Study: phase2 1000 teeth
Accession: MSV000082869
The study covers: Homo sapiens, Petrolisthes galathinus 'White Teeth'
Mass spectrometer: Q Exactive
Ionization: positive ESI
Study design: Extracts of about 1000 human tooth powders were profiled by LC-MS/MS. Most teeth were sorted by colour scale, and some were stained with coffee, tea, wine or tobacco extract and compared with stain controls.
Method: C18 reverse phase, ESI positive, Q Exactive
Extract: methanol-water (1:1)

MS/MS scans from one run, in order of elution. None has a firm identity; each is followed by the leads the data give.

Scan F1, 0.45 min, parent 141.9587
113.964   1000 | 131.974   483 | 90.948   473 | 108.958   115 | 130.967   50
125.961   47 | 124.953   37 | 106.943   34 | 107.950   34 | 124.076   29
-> Likely inorganic or metal-containing ion. Confidence 0.80.

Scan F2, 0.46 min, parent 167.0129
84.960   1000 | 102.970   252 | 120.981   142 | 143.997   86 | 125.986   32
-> Likely inorganic or metal-containing ion. Confidence 0.80.

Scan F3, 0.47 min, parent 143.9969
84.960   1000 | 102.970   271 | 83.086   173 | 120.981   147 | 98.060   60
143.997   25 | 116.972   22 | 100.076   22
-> Likely calcium adduct ion: CaC3H6NO3+. Confidence 0.58.

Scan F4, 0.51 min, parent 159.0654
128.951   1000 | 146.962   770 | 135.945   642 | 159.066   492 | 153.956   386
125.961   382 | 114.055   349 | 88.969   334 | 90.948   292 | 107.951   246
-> Likely inorganic or metal-containing ion. Confidence 0.80.

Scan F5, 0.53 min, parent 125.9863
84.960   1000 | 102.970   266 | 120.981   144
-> Likely calcium adduct ion: CaC3H4NO2+. Confidence 0.65.

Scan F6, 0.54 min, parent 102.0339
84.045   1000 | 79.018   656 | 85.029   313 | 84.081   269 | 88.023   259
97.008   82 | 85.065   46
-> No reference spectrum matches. No confident formula.

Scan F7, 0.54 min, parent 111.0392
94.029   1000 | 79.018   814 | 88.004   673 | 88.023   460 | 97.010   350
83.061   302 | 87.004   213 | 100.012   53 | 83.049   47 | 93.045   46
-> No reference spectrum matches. No confident formula.

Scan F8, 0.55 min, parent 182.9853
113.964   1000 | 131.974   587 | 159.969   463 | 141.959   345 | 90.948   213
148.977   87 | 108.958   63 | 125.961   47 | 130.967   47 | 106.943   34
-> Likely iron adduct ion: FeC5H7N2O2+. Confidence 0.91.

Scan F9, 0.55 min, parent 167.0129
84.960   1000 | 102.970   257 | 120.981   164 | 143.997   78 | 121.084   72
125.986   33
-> Likely inorganic or metal-containing ion. Confidence 0.80.

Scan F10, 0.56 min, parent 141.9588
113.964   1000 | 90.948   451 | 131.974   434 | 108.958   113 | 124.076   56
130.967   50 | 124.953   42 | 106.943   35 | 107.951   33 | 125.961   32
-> Likely inorganic or metal-containing ion. Confidence 0.80.

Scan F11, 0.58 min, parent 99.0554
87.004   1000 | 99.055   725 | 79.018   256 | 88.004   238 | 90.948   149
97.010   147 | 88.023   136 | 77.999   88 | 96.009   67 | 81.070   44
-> Ion formula C4H7N2O+; adduct and structure open. This scan alone may not settle the call. Much of the strong signal is not assigned to this ion.

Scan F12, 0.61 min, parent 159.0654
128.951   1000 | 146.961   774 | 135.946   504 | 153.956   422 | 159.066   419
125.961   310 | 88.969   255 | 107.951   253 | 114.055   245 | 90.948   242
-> Likely inorganic or metal-containing ion. Confidence 0.80.

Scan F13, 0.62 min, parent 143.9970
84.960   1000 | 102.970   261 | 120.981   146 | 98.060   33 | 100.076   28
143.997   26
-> Likely calcium adduct ion: CaC3H6NO3+. Confidence 0.58.

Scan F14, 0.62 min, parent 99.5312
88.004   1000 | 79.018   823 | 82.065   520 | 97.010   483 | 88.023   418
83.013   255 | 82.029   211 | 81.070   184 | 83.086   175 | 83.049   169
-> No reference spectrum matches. No confident formula.

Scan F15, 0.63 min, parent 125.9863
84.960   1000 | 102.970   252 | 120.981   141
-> Likely calcium adduct ion: CaC3H4NO2+. Confidence 0.65.

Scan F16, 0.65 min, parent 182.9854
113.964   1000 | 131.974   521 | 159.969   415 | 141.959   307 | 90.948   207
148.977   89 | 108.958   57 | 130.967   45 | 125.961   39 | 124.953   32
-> Likely iron adduct ion: FeC5H7N2O2+. Confidence 0.91.

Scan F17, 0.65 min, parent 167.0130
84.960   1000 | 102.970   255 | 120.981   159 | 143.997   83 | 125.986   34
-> Likely inorganic or metal-containing ion. Confidence 0.80.

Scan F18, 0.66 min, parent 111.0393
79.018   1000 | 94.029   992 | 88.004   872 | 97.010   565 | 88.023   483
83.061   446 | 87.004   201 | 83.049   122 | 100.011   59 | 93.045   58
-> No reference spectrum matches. No confident formula.

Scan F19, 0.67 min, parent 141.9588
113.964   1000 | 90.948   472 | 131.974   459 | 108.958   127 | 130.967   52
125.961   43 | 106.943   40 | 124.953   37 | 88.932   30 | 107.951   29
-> Likely inorganic or metal-containing ion. Confidence 0.80.

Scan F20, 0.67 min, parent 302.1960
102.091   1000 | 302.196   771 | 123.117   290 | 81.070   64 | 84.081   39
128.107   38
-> [M+H]+ of C15H27NO5; best candidate, uncertain: CC1(C)CC(OC(=O)CCC(=O)O)CC(C)(C)N1CCO. Confidence 0.66.
Annotated peaks: 302.196 = precursor | 123.117 = C9H15+ | 102.091 = C5H12NO+ | 81.070 = C6H9+
Structure candidates for C15H27NO5 [M+H]+, most likely first: CC1(C)CC(OC(=O)CCC(=O)O)CC(C)(C)N1CCO (0.66) | CC1(C)CC(O)CC(C)(C)N1CCOC(=O)CCC(=O)O (0.05) | CCON1C(C)(C)CC(OC(=O)CCC(=O)O)CC1(C)C (0.04) | CC(O)N1C(C)(C)CC(OC(=O)CCC(=O)O)CC1(C)C (0.03) | not listed (0.22)

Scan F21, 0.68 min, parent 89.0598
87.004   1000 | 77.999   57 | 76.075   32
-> Tentative composition C4H9O2+.

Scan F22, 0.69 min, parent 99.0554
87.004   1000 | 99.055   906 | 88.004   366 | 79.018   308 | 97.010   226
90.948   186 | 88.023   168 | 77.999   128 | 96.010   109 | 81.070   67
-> Ion formula C4H7N2O+; adduct and structure open. This scan alone may not settle the call. Much of the strong signal is not assigned to this ion.

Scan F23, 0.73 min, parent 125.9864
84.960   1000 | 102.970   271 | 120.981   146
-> Likely calcium adduct ion: CaC3H4NO2+. Confidence 0.65.

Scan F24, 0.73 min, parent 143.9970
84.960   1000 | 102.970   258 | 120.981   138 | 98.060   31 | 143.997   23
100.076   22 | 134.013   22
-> Likely calcium adduct ion: CaC3H6NO3+. Confidence 0.58.

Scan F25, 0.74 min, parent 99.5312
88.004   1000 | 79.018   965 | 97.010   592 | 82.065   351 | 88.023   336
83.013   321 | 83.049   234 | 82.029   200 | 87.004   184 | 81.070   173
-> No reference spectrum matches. No confident formula.

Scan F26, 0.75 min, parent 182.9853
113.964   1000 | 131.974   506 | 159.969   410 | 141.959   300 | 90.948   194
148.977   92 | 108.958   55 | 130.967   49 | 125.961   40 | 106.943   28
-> Likely iron adduct ion: FeC5H7N2O2+. Confidence 0.91.

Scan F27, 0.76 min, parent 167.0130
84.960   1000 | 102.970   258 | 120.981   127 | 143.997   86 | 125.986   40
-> Likely inorganic or metal-containing ion. Confidence 0.80.

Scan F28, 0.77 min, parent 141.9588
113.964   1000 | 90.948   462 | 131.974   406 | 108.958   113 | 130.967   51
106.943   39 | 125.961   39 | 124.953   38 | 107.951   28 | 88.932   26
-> Likely inorganic or metal-containing ion. Confidence 0.80.

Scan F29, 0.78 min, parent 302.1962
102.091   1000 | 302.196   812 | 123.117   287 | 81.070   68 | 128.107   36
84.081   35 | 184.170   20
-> [M+H]+ of C15H27NO5; best candidate, uncertain: CC1(C)CC(OC(=O)CCC(=O)O)CC(C)(C)N1CCO. Confidence 0.66.
Annotated peaks: 302.196 = precursor | 123.117 = C9H15+ | 102.091 = C5H12NO+ | 81.070 = C6H9+
Structure candidates for C15H27NO5 [M+H]+, most likely first: CC1(C)CC(OC(=O)CCC(=O)O)CC(C)(C)N1CCO (0.66) | CC1(C)CC(O)CC(C)(C)N1CCOC(=O)CCC(=O)O (0.05) | CCON1C(C)(C)CC(OC(=O)CCC(=O)O)CC1(C)C (0.04) | CC(O)N1C(C)(C)CC(OC(=O)CCC(=O)O)CC1(C)C (0.03) | not listed (0.22)

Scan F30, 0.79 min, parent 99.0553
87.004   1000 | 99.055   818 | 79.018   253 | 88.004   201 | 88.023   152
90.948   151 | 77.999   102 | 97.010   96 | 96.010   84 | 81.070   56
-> Ion formula C4H7N2O+; adduct and structure open. This scan alone may not settle the call. Much of the strong signal is not assigned to this ion.
